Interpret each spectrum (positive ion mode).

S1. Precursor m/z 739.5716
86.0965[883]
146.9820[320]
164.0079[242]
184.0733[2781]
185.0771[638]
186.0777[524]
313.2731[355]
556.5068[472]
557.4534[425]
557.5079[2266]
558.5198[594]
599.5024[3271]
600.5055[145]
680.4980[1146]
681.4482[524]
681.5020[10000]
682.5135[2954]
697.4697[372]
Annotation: Best ion formula, uncertain: C40H81N2NaO6P+. The spectrum may be mixed. tR 432 s. Collision energy 23.

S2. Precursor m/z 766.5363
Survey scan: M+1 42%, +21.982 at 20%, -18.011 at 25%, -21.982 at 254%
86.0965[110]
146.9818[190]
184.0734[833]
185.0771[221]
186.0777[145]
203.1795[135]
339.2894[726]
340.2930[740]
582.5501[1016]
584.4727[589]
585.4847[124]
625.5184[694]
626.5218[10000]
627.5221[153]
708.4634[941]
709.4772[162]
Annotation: Best ion formula, uncertain: C41H78NNaO8P+. This ion alone may not settle the call. tR 434 s. Collision energy 23.

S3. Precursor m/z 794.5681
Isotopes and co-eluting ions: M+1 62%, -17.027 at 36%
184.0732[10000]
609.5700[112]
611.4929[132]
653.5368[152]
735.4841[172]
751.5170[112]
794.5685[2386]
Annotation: Best ion formula, uncertain: C45H81NO8P+. Likely class: Glycerophospholipids. Confidence 0.82. tR 434 s. Collision energy 23.
Peak assignments: 184.0732 = C5H15NO4P+ | 794.5685 = C45H81NO8P+ (precursor)

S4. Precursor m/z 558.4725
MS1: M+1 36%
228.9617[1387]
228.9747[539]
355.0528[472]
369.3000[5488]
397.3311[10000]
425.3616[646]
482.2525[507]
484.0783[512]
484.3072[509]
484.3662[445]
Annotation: Likely formula C32H60O6 ([M+NH4]+, ion C32H64NO6+). Likely class: Glycerolipids. Confidence 0.98. tR 437 s. Collision energy 23.
Peak assignments: 369.3000 = C22H41O4+ | 397.3311 = C24H45O4+ | 425.3616 = C26H49O4+

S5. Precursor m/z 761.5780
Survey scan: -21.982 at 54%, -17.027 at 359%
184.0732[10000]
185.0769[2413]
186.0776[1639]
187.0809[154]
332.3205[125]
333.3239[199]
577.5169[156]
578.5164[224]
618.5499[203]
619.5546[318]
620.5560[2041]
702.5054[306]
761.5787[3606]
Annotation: Best ion formula, uncertain: C41H82N2O8P+. This ion alone may not settle the call. Confidence 0.77. tR 441 s. Collision energy 23.
Peak assignments: 184.0732 = C5H15NO4P+ | 761.5787 = C41H82N2O8P+ (precursor)

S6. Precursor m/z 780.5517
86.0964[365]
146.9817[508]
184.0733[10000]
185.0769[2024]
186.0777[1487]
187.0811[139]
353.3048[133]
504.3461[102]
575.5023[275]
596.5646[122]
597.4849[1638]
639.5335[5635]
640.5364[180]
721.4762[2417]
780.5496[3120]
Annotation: Best ion formula, uncertain: C42H80NNaO8P+. Likely class: Glycerophospholipids. Confidence 0.64. The spectrum may be mixed. tR 451 s. Collision energy 23.
Peak assignments: 146.9817 = C2H5NaO4P+ | 721.4762 = C39H71NaO8P+ loss of C3H9N | 780.5496 = C42H80NNaO8P+ (precursor)

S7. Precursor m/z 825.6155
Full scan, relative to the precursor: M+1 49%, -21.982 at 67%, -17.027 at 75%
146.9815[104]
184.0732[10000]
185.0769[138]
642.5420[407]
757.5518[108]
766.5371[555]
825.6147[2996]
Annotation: Best ion formula, uncertain: C47H87NO8P+. tR 454 s. Collision energy 23.

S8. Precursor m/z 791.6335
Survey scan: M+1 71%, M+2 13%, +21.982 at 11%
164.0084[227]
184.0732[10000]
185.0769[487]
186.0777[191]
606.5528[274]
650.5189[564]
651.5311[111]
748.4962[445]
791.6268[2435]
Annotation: Best ion formula, uncertain: C44H89NO8P+. The selected precursor is its M+1 isotope peak. Confidence 0.53. tR 456 s. Collision energy 23.

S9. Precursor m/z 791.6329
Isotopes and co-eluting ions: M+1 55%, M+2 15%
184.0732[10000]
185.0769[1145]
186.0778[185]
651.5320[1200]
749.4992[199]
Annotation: Best ion formula, uncertain: C44H89NO8P+. The selected precursor is its M+1 isotope peak. Confidence 0.66. tR 456 s. Collision energy 23.

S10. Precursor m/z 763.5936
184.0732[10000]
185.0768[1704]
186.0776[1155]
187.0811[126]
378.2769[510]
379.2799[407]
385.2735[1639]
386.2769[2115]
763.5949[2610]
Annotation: Best ion formula, uncertain: C41H84N2O8P+. Confidence 0.68. The spectrum may be mixed. tR 456 s. Collision energy 23.
Peak assignments: 184.0732 = C5H15NO4P+ | 378.2769 = C19H41NO4P+ | 385.2735 = C25H37O3+ | 763.5949 = C41H84N2O8P+ (precursor)

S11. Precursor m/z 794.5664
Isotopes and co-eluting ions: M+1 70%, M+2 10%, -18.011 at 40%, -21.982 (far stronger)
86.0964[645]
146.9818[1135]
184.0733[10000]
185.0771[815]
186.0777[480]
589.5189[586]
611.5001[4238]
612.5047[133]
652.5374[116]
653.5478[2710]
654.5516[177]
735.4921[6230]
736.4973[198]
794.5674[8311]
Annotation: Best ion formula, uncertain: C43H82NNaO8P+. Confidence 0.67. tR 457 s. Collision energy 23.
Peak assignments: 86.0964 = C5H12N+ | 146.9818 = C2H5NaO4P+ | 589.5189 = C38H69O4+ | 735.4921 = C40H73NaO8P+ loss of C3H9N | 794.5674 = C43H82NNaO8P+ (precursor)

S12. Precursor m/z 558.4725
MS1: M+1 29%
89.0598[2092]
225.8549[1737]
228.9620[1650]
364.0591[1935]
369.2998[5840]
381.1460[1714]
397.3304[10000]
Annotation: Best ion formula, uncertain: C32H64NO6+. tR 457 s. Collision energy 23.
Peak assignments: 369.2998 = C22H41O4+ | 397.3304 = C24H45O4+

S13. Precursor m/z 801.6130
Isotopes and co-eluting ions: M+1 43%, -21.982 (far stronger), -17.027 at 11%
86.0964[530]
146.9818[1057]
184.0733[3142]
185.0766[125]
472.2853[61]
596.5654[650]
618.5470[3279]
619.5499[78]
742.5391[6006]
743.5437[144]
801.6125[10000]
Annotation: Mass differences fit C3H9N to 742.5391. tR 467 s. Collision energy 23.

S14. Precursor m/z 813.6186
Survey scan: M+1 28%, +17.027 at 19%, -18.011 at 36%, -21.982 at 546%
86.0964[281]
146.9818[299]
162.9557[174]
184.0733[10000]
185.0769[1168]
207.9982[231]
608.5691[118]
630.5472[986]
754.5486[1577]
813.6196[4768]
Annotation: Lipid PC 38:3 (C46H86NO8P, [M+H]+); chains and positions are not fixed. The selected precursor is its M+1 isotope peak. Confidence 0.92. tR 468 s. Collision energy 23.

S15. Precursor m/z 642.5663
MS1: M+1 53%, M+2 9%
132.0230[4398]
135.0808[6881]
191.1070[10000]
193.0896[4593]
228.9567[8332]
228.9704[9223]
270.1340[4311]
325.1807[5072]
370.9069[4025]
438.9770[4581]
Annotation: Best ion formula, uncertain: C38H76NO6+. A better scan would help confirm this. tR 473 s. Collision energy 23.

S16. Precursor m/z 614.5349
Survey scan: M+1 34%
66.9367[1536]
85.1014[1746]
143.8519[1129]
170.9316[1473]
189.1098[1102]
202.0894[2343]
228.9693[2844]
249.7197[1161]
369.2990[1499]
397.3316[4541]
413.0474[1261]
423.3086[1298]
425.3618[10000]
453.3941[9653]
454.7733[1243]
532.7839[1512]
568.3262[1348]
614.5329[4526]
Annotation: Likely formula C36H68O6 ([M+NH4]+, ion C36H72NO6+). A better scan would help confirm this. Confidence 0.76. tR 476 s. Collision energy 23.
Peak assignments: 85.1014 = C6H13+ | 369.2990 = C22H41O4+ | 397.3316 = C24H45O4+ | 425.3618 = C26H49O4+ | 453.3941 = C28H53O4+ | 614.5329 = C36H72NO6+ (precursor)

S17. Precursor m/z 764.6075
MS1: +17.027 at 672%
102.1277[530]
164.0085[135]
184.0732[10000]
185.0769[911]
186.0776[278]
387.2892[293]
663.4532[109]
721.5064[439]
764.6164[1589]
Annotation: A weak lead: PC 34:0, C42H84NO8P, [M+H]+. The selected precursor is its M+2 isotope peak. Confidence 0.56. tR 476 s. Collision energy 23.

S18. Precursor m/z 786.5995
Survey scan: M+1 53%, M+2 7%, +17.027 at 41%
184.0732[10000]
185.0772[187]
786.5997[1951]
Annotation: Best ion formula, uncertain: C44H85NO8P+. Likely class: Glycerophospholipids. Confidence 0.84. tR 477 s. Collision energy 23.
Peak assignments: 184.0732 = C5H15NO4P+ | 786.5997 = C44H85NO8P+ (precursor)

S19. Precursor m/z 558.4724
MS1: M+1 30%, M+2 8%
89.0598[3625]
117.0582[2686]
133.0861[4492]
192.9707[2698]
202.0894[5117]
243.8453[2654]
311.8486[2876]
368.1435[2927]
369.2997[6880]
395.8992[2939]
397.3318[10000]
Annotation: Best ion formula, uncertain: C32H64NO6+. Confidence 0.79. tR 477 s. Collision energy 23.
Peak assignments: 369.2997 = C22H41O4+ | 397.3318 = C24H45O4+

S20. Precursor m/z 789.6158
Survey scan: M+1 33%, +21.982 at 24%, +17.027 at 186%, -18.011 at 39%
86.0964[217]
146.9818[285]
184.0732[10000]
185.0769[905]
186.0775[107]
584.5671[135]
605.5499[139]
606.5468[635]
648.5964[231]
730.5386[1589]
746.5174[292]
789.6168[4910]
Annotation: Likely the lipid PC 36:1 (C44H86NO8P, [M+H]+). The selected precursor is its M+1 isotope peak. Confidence 0.88. tR 478 s. Collision energy 23.

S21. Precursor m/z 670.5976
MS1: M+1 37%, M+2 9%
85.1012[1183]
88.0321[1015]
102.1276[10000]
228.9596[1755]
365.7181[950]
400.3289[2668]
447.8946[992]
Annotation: Best ion formula, uncertain: C40H80NO6+. A better scan would help confirm this. Confidence 0.74. tR 480 s. Collision energy 23.
Peak assignments: 85.1012 = C6H13+ | 102.1276 = C6H16N+

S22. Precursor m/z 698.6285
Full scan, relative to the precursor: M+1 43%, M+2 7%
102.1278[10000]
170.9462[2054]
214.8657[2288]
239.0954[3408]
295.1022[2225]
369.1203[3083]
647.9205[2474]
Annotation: Best ion formula, uncertain: C42H84NO6+. A better scan would help confirm this. tR 481 s. Collision energy 23.

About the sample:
Source: Homo sapiens
Mass spectrometer: Thermo Orbitrap Exploris 240
Time: 72 hours post infection
Material: cultured fibroblast cells
Treatment: mock infection
Strain: HFF-hTERT fibroblasts
Run details: infection status: Uninfected; chromatography: Reversed phase; Phenomenex Kinetex C18 (100 x 2.1mm,2.6um)
Dataset: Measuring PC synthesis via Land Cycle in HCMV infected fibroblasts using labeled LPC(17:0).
